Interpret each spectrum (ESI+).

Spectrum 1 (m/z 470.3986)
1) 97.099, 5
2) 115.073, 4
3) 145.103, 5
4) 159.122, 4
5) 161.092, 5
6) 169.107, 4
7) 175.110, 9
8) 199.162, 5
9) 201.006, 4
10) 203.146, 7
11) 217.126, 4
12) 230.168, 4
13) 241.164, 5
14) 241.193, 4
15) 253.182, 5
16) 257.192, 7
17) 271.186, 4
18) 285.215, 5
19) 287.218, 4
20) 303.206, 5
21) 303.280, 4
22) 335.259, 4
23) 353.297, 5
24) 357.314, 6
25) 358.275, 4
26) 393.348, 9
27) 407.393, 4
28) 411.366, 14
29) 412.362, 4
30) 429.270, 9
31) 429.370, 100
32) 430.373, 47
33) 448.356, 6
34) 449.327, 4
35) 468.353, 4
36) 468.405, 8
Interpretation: Best ion formula, uncertain: C31H52NO2+. This ion alone may not settle the call. (p = 0.76). tR 8.9 min.

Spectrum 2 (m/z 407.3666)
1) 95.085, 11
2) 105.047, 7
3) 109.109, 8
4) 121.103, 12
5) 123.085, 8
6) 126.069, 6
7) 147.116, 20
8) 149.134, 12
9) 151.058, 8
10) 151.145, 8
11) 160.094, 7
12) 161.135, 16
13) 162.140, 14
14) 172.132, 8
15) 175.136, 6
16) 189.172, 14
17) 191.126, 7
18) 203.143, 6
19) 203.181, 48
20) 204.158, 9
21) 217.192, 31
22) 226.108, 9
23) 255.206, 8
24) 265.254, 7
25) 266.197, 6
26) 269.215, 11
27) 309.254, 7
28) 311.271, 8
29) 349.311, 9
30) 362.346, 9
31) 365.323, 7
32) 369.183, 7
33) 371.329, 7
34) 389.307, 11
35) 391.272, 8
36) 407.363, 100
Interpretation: Best ion formula, uncertain: C30H47+. This scan alone may not settle the call. tR 9.0 min.

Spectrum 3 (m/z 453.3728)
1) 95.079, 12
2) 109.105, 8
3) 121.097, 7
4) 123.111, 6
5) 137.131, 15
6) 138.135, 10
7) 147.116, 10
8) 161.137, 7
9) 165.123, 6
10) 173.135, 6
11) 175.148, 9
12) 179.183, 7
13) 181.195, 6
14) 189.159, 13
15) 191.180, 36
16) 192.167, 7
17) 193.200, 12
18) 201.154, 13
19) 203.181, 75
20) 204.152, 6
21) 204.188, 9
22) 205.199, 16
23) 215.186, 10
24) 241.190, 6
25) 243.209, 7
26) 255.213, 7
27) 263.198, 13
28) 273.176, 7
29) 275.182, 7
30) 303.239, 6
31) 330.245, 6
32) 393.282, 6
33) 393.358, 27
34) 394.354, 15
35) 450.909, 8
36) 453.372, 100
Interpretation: Peaks explained: 243.209 C18H27+, 203.181 C15H23+, 191.180 C14H23+, 175.148 C13H19+, 147.116 C11H15+, 137.131 C10H17+. The ion is C31H49O2+. tR 9.0 min.

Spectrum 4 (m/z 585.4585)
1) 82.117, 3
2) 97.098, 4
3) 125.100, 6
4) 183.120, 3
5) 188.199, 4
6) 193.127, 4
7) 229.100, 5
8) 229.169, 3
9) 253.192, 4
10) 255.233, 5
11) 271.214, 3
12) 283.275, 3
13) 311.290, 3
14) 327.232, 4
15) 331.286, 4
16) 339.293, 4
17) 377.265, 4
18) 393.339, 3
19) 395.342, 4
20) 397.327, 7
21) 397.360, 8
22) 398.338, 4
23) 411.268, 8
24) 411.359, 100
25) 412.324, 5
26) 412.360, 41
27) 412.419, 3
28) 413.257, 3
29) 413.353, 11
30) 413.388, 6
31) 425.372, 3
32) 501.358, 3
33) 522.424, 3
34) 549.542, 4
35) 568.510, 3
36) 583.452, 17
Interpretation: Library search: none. Tentative formulas, best first: C36H61N2O4+ (78% of fragment height). tR 9.0 min.

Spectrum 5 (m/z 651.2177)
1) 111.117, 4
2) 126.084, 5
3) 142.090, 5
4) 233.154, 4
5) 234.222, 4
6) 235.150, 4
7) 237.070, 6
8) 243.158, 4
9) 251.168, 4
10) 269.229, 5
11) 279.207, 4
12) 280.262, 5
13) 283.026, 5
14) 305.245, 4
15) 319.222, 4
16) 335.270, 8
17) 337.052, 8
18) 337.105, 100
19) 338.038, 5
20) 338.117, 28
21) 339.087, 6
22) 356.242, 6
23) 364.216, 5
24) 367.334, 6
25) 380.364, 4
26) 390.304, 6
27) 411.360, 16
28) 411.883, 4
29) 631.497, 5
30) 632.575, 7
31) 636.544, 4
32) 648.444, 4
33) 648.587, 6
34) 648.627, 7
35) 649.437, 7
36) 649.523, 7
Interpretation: The ion is C36H36NaO10+. This scan alone may not settle the call. (p = 0.95). tR 9.1 min.

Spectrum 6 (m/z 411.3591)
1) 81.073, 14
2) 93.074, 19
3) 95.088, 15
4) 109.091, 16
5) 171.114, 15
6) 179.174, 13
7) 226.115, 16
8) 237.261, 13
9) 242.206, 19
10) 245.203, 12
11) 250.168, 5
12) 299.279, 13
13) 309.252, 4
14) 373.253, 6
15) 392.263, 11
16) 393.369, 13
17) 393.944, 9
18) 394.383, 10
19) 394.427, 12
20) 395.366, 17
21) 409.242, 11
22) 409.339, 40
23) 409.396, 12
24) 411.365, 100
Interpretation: Best ion formula, uncertain: C29H47O+. This scan alone may not settle the call. Some main peaks are unassigned, so the spectrum may be mixed. tR 9.2 min.

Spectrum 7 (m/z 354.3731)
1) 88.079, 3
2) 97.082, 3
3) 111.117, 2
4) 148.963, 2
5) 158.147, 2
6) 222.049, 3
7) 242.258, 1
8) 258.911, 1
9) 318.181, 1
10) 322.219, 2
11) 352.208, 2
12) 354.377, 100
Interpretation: Best ion formula, uncertain: C23H48NO+. This scan alone may not settle the call. tR 9.2 min.

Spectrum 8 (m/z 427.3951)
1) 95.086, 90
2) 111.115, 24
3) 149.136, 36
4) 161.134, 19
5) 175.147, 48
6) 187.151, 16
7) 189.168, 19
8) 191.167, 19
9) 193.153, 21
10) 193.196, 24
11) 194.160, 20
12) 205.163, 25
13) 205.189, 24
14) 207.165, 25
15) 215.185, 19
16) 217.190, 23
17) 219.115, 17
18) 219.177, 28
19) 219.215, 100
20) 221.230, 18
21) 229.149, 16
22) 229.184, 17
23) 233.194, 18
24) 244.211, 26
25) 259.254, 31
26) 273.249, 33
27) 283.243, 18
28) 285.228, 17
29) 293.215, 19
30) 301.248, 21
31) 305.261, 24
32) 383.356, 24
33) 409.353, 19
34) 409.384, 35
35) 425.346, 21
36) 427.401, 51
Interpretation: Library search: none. No formula scored well. Mass differences fit H2O to 409.384. Fragments with one fitting formula: 111.115 C8H15+, 95.086 C7H11+. tR 9.2 min.

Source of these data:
Sample origin: Homo sapiens
Acquired on: maXis
Preparation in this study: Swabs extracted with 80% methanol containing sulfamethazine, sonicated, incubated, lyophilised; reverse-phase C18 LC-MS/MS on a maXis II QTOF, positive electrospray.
Material: skin swab
Treatment: decomposition of donor body outdoors
Method: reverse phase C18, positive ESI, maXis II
Extract: 80% methanol
Clinical group: deceased
Project: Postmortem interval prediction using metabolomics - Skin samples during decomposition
